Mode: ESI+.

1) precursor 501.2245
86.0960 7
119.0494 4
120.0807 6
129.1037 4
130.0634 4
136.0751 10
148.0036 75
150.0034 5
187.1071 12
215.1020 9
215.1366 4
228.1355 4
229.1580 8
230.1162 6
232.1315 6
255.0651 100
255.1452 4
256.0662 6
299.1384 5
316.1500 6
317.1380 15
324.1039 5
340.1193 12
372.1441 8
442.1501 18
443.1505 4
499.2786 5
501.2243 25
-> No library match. Formula: undetermined. Precursor loses C3H9N to 442.1501. By mass alone: 120.0807 C8H10N+, 86.0960 C5H12N+. Elutes at 3.5 min.

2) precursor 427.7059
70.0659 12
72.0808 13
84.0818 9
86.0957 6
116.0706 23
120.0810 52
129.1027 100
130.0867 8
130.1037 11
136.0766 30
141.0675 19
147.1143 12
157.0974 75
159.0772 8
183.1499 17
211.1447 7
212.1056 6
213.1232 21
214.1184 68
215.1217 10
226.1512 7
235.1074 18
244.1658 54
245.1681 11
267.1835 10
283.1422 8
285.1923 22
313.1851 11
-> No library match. Formula: undetermined. By mass alone: 157.0974 C7H13N2O2+, 130.0867 C6H12NO2+, 129.1027 C6H13N2O+, 120.0810 C8H10N+, 116.0706 C5H10NO2+, 72.0808 C4H10N+. Commonly read as 120.0810 (phenylalanine immonium), though other structures fit. Elutes at 2.8 min.

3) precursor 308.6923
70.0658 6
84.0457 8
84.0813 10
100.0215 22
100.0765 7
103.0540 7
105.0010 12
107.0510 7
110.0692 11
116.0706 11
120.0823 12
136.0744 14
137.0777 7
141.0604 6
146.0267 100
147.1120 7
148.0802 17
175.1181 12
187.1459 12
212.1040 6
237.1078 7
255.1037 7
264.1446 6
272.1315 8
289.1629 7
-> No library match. Formula: undetermined. By mass alone: 103.0540 C8H7+, 84.0813 C5H10N+. Elutes at 2.6 min.

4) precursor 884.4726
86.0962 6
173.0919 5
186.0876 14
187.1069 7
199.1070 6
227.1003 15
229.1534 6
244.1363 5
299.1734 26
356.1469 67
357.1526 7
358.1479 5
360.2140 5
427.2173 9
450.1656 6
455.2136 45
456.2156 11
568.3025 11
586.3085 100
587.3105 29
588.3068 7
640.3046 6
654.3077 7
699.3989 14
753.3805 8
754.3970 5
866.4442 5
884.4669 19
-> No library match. Formula: undetermined. By mass alone: 173.0919 C7H13N2O3+, 86.0962 C5H12N+. Elutes at 3.6 min.

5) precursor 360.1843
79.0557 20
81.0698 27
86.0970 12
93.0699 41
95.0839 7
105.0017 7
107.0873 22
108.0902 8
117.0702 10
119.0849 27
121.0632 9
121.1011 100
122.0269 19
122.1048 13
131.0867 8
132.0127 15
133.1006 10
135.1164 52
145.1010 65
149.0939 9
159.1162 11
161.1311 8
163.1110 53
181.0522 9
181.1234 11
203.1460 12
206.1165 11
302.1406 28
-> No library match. Formula: undetermined. By mass alone: 145.1010 C11H13+, 135.1164 C10H15+, 121.1011 C9H13+, 117.0702 C9H9+, 93.0699 C7H9+, 86.0970 C5H12N+, 81.0698 C6H9+. Elutes at 3.7 min.

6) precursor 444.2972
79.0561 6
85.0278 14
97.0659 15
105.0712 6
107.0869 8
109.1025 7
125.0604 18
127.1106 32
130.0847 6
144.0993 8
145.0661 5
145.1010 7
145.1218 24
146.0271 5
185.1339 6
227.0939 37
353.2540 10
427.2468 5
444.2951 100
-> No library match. Formula: undetermined. By mass alone: 145.1010 C11H13+, 125.0604 C7H9O2+. Elutes at 4.7 min.

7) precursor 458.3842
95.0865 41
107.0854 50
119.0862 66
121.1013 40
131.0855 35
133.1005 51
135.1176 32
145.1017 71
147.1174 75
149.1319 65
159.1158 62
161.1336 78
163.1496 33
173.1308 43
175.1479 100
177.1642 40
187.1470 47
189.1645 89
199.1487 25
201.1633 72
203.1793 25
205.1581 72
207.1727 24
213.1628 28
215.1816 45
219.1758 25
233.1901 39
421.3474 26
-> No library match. Formula: undetermined. By mass alone: 149.1319 C11H17+, 147.1174 C11H15+, 145.1017 C11H13+, 131.0855 C10H11+, 121.1013 C9H13+, 119.0862 C9H11+, 107.0854 C8H11+. Elutes at 5.9 min.

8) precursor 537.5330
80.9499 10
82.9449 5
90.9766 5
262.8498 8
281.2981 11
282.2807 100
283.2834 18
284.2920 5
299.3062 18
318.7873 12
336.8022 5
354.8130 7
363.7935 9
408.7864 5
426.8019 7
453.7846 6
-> Ion formula probably C34H69N2O2+. A better scan would help confirm this. Elutes at 12.1 min.

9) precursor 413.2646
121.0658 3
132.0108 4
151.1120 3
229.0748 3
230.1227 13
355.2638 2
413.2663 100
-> Ion formula probably C24H38NaO4+. A better scan would help confirm this. Elutes at 4.8 min.

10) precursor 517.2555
102.0568 6
120.0801 23 C8H10N+
124.0750 7 C7H10NO+
144.1022 7 C7H14NO2+
145.1023 6
148.0037 100
149.0957 5 C10H13O+
166.0860 11 C9H12NO2+
174.0840 6
184.0742 6
187.1453 6
195.0855 7 C7H15O6+
207.1120 6 C11H15N2O2+
213.1055 6 C10H17N2OS+
248.1631 22 C13H23NNaO2+
271.1054 6
332.1864 8
333.1684 21
334.1661 5 C13H29NNaO5S+
342.1269 7
356.1477 24
363.1568 6 C13H28N2NaO6S+
381.1059 6
388.1761 7 C16H31NNaO6S+
458.1841 20
459.1829 11
515.3497 15
517.2546 38 C22H42N2NaO8S+ (precursor)
-> Ion C22H42N2NaO8S+, likely [M+Na]+ of C22H42N2O8S; structure open. This ion alone may not settle the call. Elutes at 3.9 min.

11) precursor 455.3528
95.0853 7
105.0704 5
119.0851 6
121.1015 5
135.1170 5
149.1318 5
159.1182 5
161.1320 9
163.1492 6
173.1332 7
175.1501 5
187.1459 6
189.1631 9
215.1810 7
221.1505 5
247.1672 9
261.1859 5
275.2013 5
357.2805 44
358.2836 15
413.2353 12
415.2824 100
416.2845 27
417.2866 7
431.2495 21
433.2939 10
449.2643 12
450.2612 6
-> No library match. Formula: undetermined. By mass alone: 173.1332 C13H17+, 161.1320 C12H17+, 135.1170 C10H15+, 121.1015 C9H13+, 119.0851 C9H11+, 105.0704 C8H9+, 95.0853 C7H11+. Elutes at 6.0 min.

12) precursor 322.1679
81.0699 4
86.0965 3
87.0258 5 C4H7S+
95.0839 6
97.0667 4
105.0708 5 C8H9+
116.0736 3
119.0859 9 C9H11+
121.1026 7
122.0603 5 C7H8NO+
123.1155 4
124.0755 26 C7H10NO+
133.1012 3
135.1163 4 C10H15+
136.0755 40 C8H10NO+
137.0811 5
143.0863 3
147.1162 19 C11H15+
148.1185 5
163.1130 3
164.0709 100 C9H10NO2+
165.0747 8
165.1275 7 C11H17O+
166.1307 3
182.0799 8
199.1154 3
215.1077 6
229.0823 3
-> Ion C14H28NO5S+, likely [M+H]+ of C14H27NO5S; structure open. A better scan would help confirm this. Elutes at 3.3 min.

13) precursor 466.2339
70.0655 7 C4H8N+
72.0820 7
86.0590 5
86.0975 8
112.1109 8
116.0699 7 C5H10NO2+
120.0817 7 C8H10N+
126.0220 6
129.1000 5
165.1385 6 C10H17N2+
166.0895 7
173.0921 7 C7H13N2O3+
183.1508 6
195.1488 10 C11H19N2O+
239.0817 5 C14H11N2O2+
261.1936 6
289.0508 5
293.0829 8
303.0646 5
321.0752 74 C19H13O5+
322.0788 19
350.1472 5
378.1347 100 C22H20NO5+ (C4H12N2 lost)
379.1400 30
395.1572 5
449.2077 17 C26H29N2O5+ (NH3 lost)
450.2040 7 C25H28N3O5+ (CH4 lost)
466.2351 47 C26H32N3O5+ (precursor)
-> Ion C26H32N3O5+, likely [M+H]+ of C26H31N3O5; structure open. A better scan would help confirm this. Elutes at 3.0 min.
Possible structures for C26H31N3O5 [M+H]+ (probability): COc1cc2ccc1Oc1cc(ccc1O)C=CC(=O)NCCCCNCCCNC(=O)C=C2 (15%) | COc1cc2ccc1C=CC(=O)NCCCCNCCCNC(=O)C=Cc1ccc(O)c(c1)O2 (13%) | none of these (72%)

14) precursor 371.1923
70.0647 14 C4H8N+
72.0820 7
87.0560 20 C3H7N2O+
114.0619 6
114.0918 34 C6H12NO+
116.0705 34 C5H10NO2+
125.0719 7 C6H9N2O+
129.1040 7
130.0923 13
136.0756 12 C8H10NO+
142.0860 12 C7H12NO2+
143.0917 5
157.0960 4
164.0716 7 C9H10NO2+
171.0754 36
185.0917 8 C8H13N2O3+
186.0933 5
195.0766 20 C9H11N2O3+
196.0614 100 C9H10NO4+
197.0643 14
212.1059 5
213.0880 17 C9H13N2O4+
230.1115 11
354.1698 5
-> Ion formula probably C16H27N4O6+. This spectrum alone may not be enough to confirm it. Elutes at 2.5 min.

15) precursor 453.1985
132.0652 19 C5H10NO3+
140.0665 6
167.0827 6
195.0772 100 C9H11N2O3+
196.0811 6
223.0717 83 C10H11N2O4+
224.0785 6
232.1439 7 C13H18N3O+
294.1453 7 C14H20N3O4+
298.0471 4
322.1620 4 C12H24N3O7+
-> Ion formula probably C20H29N4O8+. Elutes at 1.6 min.

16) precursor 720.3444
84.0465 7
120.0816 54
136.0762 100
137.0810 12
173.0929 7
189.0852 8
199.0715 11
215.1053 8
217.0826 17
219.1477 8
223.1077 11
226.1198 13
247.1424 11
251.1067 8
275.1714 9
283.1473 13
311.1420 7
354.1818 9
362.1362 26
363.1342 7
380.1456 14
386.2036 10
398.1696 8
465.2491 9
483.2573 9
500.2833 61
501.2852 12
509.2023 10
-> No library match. Formula: undetermined. By mass alone: 136.0762 C8H10NO+. Commonly read as 136.0762 (tyrosine immonium), though other structures fit. Elutes at 3.0 min.

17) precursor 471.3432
81.0692 4 C6H9+
85.0287 15 C4H5O2+
93.0708 4 C7H9+
97.0653 3 C6H9O+
119.0846 3
121.1012 9 C9H13+
131.0857 4 C10H11+
133.1014 3 C10H13+
135.1195 6
144.1019 11 C7H14NO2+
147.1181 9
161.1305 3
203.1797 3 C15H23+
213.1637 5 C16H21+
214.1709 3
231.1717 3
249.1853 19 C16H25O2+
250.1905 6
292.2285 17
293.2267 4 C22H29+
310.2379 32 C18H32NO3+
311.2392 6
350.2674 6
394.2583 13 C22H36NO5+ (C3H11NO lost)
395.2580 3
412.2711 13 C22H38NO6+ (C3H9N lost)
413.2698 3
471.3418 100 C25H47N2O6+ (precursor)
-> Ion formula probably C25H47N2O6+. Elutes at 4.5 min.

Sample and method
Organism: Acinonyx jubatus
Mass spectrometer: maXis
Run details: treatment: Special Beef diet; material: feces; health: healthy
Dataset: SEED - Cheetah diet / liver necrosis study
Tags: cheetah, liver, diet, food, fecal
Repository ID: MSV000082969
